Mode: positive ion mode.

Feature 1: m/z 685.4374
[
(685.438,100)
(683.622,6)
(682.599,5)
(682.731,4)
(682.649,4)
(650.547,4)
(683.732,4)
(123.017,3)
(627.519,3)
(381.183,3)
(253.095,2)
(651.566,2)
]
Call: The ion is C42H63NaO4P+. This ion alone may not settle the call. Eluted at 8.7 min.

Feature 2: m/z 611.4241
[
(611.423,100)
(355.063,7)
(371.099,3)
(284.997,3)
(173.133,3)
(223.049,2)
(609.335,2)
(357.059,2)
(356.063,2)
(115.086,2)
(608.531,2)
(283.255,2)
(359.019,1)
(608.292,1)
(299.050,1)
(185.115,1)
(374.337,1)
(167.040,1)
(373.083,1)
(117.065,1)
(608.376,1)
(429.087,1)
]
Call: Low-mass fragments fit 173.133 C13H17+, 115.086 C5H11N2O+. Eluted at 6.4 min.

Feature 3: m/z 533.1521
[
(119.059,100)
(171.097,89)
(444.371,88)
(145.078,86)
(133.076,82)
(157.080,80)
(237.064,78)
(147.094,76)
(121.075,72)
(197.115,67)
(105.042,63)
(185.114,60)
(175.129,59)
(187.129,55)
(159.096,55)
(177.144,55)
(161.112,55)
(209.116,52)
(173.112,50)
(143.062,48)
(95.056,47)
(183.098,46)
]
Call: Low-mass fragments fit 133.076 C8H9N2+, 121.075 C7H9N2+. Eluted at 6.9 min.

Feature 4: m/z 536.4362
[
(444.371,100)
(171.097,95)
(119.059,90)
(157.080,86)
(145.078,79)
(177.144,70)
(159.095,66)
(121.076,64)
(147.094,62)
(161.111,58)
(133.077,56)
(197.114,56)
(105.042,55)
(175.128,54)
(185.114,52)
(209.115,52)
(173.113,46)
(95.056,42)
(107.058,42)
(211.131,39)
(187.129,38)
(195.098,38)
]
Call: Low-mass fragments fit 133.077 C8H9N2+, 121.076 C7H9N2+. Eluted at 6.4 min.

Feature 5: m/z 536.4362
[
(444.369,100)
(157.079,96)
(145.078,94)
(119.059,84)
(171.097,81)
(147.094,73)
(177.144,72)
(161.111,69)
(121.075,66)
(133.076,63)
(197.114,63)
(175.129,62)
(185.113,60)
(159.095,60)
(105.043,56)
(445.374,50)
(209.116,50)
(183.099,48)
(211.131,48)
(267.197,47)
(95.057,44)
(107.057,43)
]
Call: Low-mass fragments fit 133.076 C8H9N2+. Eluted at 6.2 min.

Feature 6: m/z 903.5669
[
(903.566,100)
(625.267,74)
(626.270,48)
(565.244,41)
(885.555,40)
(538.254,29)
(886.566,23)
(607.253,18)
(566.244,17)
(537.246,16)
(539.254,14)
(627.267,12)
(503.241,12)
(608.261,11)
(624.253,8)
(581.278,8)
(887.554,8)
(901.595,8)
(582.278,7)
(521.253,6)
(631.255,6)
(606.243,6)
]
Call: Neutral losses: H2O to 885.555. Tentative composition C55H75N4O7+. The call may need more than this one scan. Eluted at 7.6 min.

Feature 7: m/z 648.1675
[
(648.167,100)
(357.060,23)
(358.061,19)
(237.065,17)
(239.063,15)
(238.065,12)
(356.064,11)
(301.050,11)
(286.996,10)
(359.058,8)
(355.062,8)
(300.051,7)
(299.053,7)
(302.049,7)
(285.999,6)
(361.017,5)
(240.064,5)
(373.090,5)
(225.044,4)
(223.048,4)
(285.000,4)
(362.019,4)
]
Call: Formula candidates: C24H36NNaO16P+ (100% of fragment height). Eluted at 6.6 min.

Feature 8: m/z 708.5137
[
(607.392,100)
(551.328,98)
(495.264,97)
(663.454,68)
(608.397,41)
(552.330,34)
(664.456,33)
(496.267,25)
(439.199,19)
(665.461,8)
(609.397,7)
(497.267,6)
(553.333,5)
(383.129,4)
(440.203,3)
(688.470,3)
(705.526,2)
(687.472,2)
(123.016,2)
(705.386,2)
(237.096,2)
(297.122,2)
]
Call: Neutral losses: C2H7N to 663.454. Formula candidates: C44H71NO4P+ (56% of fragment height). Eluted at 8.1 min.

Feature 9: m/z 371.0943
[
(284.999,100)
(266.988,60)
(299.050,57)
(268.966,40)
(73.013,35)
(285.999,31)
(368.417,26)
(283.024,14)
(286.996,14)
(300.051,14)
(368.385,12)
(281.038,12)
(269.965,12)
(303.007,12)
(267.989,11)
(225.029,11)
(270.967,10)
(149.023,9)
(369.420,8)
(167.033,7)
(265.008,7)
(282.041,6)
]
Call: Unassigned. Eluted at 6.6 min.

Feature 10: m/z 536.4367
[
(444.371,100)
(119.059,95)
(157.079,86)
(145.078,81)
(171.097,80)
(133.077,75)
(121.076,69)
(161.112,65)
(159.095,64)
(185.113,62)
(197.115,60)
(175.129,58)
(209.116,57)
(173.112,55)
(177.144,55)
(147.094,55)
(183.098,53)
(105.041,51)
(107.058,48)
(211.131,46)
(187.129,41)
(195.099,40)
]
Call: Low-mass fragments fit 133.077 C8H9N2+, 121.076 C7H9N2+. Eluted at 6.4 min.

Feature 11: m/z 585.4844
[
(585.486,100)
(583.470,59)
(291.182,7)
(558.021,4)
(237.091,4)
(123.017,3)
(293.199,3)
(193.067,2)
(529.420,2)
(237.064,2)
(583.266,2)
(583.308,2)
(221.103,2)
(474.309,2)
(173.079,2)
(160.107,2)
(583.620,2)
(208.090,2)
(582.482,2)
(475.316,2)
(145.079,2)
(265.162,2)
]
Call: Formula candidates: C33H65N2O6+ (51% of fragment height). Eluted at 7.6 min.

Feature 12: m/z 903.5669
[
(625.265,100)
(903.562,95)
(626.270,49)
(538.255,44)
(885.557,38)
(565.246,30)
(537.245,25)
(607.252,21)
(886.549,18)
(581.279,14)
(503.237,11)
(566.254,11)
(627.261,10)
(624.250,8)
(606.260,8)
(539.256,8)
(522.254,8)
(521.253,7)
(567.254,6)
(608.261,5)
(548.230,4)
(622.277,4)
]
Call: Neutral losses: H2O to 885.557. Tentative composition C55H75N4O7+. The call may need more than this one scan. Eluted at 7.6 min.
Candidates for C55H74N4O7 [M+H]+, with the chance of each: C=Cc1c(C)c2cc3nc(c4c5nc(cc6[nH]c(cc1[nH]2)c(C)c6CC)C(C)=C5C(=O)OC4(O)C(=O)OC)C(CCC(=O)OCC=C(C)CCCC(C)CCCC(C)CCCC(C)C)C3C, p=0.10; not listed, p=0.90

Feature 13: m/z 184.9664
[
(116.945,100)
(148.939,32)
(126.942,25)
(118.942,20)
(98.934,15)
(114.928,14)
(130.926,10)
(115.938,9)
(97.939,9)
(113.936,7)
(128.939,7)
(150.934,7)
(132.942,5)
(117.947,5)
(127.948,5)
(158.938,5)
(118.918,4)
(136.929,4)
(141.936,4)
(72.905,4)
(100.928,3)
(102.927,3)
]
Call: Likely inorganic or metal-containing ion. Eluted at 9.7 min.

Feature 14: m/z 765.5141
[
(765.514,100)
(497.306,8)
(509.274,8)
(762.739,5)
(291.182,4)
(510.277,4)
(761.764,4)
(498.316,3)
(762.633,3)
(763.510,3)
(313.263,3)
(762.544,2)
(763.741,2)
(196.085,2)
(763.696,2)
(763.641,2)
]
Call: Tentative composition C41H74NaO11+. Eluted at 6.2 min.

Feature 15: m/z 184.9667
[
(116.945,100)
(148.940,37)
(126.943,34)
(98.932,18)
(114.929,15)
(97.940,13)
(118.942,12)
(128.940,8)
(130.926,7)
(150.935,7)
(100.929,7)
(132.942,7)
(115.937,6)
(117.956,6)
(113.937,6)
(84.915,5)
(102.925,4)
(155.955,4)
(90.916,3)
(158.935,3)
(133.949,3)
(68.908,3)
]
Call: Likely inorganic or metal-containing ion. Eluted at 9.7 min.

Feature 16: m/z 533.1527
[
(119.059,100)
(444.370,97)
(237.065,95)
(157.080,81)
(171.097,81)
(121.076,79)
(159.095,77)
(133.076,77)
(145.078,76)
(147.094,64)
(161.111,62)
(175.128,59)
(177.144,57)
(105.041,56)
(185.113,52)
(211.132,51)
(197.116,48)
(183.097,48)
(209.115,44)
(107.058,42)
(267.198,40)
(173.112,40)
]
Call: Low-mass fragments fit 133.076 C8H9N2+, 121.076 C7H9N2+. Eluted at 7.0 min.

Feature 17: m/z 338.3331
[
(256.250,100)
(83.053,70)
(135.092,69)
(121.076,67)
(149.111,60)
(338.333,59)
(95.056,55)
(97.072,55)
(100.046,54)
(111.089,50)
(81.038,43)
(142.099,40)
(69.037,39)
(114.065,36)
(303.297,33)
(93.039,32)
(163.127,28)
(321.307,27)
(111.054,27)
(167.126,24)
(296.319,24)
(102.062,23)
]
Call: Neutral losses: NH3 to 321.307. Low-mass fragments fit 135.092 C8H11N2+, 121.076 C7H9N2+. Eluted at 6.5 min.

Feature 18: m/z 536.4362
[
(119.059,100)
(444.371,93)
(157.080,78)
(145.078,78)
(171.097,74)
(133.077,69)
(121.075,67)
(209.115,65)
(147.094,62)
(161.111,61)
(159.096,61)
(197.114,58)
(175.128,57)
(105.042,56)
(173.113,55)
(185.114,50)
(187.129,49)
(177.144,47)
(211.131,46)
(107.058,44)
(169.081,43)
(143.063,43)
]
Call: Not annotated. Eluted at 7.0 min.

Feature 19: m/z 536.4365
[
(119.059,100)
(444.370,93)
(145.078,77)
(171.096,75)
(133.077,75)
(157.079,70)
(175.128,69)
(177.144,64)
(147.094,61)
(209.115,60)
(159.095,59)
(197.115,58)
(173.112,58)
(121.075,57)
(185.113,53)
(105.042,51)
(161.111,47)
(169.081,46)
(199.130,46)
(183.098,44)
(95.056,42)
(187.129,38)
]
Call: Low-mass fragments fit 133.077 C8H9N2+. Eluted at 6.3 min.

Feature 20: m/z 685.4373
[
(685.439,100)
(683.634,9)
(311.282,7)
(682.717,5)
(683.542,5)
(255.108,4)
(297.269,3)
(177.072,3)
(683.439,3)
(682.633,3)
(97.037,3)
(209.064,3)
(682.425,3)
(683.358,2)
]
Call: The ion is C42H63NaO4P+. This ion alone may not settle the call. Eluted at 8.6 min.

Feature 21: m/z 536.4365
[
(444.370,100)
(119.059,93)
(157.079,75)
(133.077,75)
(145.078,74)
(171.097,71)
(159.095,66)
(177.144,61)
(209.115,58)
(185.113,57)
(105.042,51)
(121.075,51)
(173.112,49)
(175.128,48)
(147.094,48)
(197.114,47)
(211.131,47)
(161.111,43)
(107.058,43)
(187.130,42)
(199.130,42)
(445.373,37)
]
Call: Unknown. Eluted at 6.4 min.

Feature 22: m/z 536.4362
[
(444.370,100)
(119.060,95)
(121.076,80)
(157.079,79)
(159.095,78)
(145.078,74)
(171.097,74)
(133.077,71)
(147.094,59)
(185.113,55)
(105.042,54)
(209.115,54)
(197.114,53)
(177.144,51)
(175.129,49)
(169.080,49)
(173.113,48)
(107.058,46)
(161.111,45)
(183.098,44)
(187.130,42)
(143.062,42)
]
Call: Low-mass fragments fit 121.076 C7H9N2+. Eluted at 7.1 min.

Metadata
Source: Lyngbya sp.
Acquired on: impact HD
Extract: dichloromethane-methanol (2:1)
Latitude and longitude as deposited: 10.41 S, 150.63 E
Shrimp association: shrimp
Material: cyanobacterial biomass
Setting: Papua New Guinea
Title: Moorena bouillonii extracts
